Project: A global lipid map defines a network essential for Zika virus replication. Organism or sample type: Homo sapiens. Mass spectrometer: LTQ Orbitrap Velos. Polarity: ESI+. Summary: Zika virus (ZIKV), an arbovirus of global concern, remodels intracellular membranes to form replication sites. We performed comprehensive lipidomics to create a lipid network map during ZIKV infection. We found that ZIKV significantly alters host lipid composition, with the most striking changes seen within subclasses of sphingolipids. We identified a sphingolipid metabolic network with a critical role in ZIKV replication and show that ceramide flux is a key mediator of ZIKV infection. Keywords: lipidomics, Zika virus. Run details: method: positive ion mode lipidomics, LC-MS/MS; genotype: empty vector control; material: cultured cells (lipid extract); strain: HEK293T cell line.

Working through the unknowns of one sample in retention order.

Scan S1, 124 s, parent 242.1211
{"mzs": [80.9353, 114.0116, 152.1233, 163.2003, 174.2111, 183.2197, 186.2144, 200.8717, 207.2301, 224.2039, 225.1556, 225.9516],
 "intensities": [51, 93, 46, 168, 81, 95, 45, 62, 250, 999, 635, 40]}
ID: Ion formula probably C12H20NO2S+. This scan alone may not settle the call. Much of the strong signal is not assigned to this ion.

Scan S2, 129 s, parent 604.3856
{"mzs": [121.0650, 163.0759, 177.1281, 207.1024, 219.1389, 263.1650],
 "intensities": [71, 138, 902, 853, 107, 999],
 "ann": ["C8H9O+", "C10H11O2+", "C12H17O+ (*Cc1cc(C)c(O)c(C(C)(C)C)c1)", "C12H15O3+", "C14H19O2+ (*C(=O)CCc1cc(C)c(O)c(C(C)(C)C)c1)", "C16H23O3+ (*CCOC(=O)CCc1cc(C)c(O)c(C(C)(C)C)c1)"]}
ID: Likely Cc1cc(CCC(=O)OCCOCCOCCOC(=O)CCc2cc(C)c(O)c(C(C)(C)C)c2)cc(C(C)(C)C)c1O (C34H50O8, [M+NH4]+). Estimated probability 0.83.
Candidates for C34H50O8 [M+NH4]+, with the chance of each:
  Cc1cc(CCC(=O)OCCOCCOCCOC(=O)CCc2cc(C)c(O)c(C(C)(C)C)c2)cc(C(C)(C)C)c1O 0.83
  none of these 0.17

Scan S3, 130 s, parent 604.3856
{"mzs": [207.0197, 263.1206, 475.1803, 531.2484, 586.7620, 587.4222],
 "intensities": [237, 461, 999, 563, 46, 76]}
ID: The ion is C34H54NO8+. This scan alone may not settle the call. Much of the strong signal is not assigned to this ion.

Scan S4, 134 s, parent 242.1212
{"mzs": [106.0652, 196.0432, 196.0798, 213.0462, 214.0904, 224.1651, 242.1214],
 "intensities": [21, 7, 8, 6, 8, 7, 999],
 "ann": ["C7H8N+ (C5H12O2S lost)", "", "C10H14NOS+ (C2H6O lost)", "", "C10H16NO2S+ (C2H4 lost)", "", "C12H20NO2S+ precursor"]}
ID: C12H20NO2S+; most likely C12H19NO2S as [M+H]+. No structure assigned. Class: Benzene and substituted derivatives. This scan alone may not settle the call. Estimated probability 0.80.

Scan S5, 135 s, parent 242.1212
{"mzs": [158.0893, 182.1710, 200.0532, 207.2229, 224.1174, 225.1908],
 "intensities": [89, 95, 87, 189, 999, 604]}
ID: Ion formula probably C12H20NO2S+. This scan alone may not settle the call. Much of the strong signal is not assigned to this ion.

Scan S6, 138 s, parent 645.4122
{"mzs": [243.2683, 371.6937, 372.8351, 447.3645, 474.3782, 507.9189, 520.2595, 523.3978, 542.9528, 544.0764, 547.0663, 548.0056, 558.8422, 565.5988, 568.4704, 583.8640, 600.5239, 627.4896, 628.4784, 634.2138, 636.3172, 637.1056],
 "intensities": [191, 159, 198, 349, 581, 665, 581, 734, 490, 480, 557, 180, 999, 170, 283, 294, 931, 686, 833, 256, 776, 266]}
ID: The ion is C36H57N2O8+. This ion alone may not settle the call. Much of the strong signal is not assigned to this ion.

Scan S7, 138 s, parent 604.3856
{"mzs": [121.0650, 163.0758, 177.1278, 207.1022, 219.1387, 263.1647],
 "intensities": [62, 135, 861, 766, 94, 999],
 "ann": ["C8H9O+", "C10H11O2+", "C12H17O+ (*Cc1cc(C)c(O)c(C(C)(C)C)c1)", "C12H15O3+", "C14H19O2+ (*C(=O)CCc1cc(C)c(O)c(C(C)(C)C)c1)", "C16H23O3+ (*CCOC(=O)CCc1cc(C)c(O)c(C(C)(C)C)c1)"]}
ID: Likely Cc1cc(CCC(=O)OCCOCCOCCOC(=O)CCc2cc(C)c(O)c(C(C)(C)C)c2)cc(C(C)(C)C)c1O (C34H50O8, [M+NH4]+). Class: Benzene and substituted derivatives. Estimated probability 0.83.
Candidates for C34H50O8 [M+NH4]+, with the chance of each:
  Cc1cc(CCC(=O)OCCOCCOCCOC(=O)CCc2cc(C)c(O)c(C(C)(C)C)c2)cc(C(C)(C)C)c1O 0.83
  none of these 0.17

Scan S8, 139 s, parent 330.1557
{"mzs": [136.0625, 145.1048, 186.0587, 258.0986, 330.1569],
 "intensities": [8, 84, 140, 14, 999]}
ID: Candidate ion formulas, none certain: C16H28NO2S2+ (score 0.75, explains 83%). If right, neutral C16H27NO2S2, [M+H]+. Under C16H28NO2S2+: fragment formulas: 258.0986 C12H20NOS2+, 186.0587 C8H12NO2S+, 145.1048 C8H17S+. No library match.

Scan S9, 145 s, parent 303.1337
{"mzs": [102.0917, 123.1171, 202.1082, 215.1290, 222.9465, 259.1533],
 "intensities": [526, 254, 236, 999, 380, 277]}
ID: Low-mass fragments fit 123.1171 C9H15+, 102.0917 C5H12NO+. No confident formula. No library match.

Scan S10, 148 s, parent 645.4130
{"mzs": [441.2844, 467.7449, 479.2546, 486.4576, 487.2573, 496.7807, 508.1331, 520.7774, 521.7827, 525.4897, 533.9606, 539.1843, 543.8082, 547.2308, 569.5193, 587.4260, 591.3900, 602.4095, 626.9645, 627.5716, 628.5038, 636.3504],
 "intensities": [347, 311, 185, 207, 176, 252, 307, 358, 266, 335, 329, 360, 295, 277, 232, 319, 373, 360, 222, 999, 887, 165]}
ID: Ion formula probably C36H57N2O8+. This ion alone may not settle the call. Much of the strong signal is not assigned to this ion.

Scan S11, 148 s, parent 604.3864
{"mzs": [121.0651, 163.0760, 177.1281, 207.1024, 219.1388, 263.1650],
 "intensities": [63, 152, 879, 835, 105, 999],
 "ann": ["C8H9O+", "C10H11O2+", "C12H17O+ (*Cc1cc(C)c(O)c(C(C)(C)C)c1)", "C12H15O3+", "C14H19O2+ (*C(=O)CCc1cc(C)c(O)c(C(C)(C)C)c1)", "C16H23O3+ (*CCOC(=O)CCc1cc(C)c(O)c(C(C)(C)C)c1)"]}
ID: Likely Cc1cc(CCC(=O)OCCOCCOCCOC(=O)CCc2cc(C)c(O)c(C(C)(C)C)c2)cc(C(C)(C)C)c1O (C34H50O8, [M+NH4]+). Class: Benzene and substituted derivatives. Estimated probability 0.83.
Candidates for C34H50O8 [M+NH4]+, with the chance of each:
  Cc1cc(CCC(=O)OCCOCCOCCOC(=O)CCc2cc(C)c(O)c(C(C)(C)C)c2)cc(C(C)(C)C)c1O 0.83
  none of these 0.17

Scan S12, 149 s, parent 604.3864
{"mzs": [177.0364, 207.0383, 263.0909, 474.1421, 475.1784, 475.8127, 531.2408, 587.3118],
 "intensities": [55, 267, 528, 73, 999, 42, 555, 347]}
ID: The ion is C34H54NO8+. This scan alone may not settle the call. Much of the strong signal is not assigned to this ion.

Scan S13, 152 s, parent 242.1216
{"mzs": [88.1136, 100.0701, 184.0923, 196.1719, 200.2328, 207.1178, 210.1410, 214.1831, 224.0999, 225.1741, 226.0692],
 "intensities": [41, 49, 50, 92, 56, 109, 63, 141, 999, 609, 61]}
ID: Ion formula probably C12H20NO2S+. This scan alone may not settle the call. Much of the strong signal is not assigned to this ion.

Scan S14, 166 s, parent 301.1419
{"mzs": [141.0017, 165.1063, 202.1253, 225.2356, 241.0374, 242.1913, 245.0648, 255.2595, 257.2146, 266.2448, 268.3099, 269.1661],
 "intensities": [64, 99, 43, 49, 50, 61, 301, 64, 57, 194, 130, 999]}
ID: Ion formula probably C16H22NaO4+. This ion alone may not settle the call. Much of the strong signal is not assigned to this ion.

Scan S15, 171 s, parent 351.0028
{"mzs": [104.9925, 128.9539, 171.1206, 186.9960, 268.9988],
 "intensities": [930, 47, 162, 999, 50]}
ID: Probably not a sample metabolite as such: salt cluster ion, C8H12O8Na5+. Estimated probability 0.97.
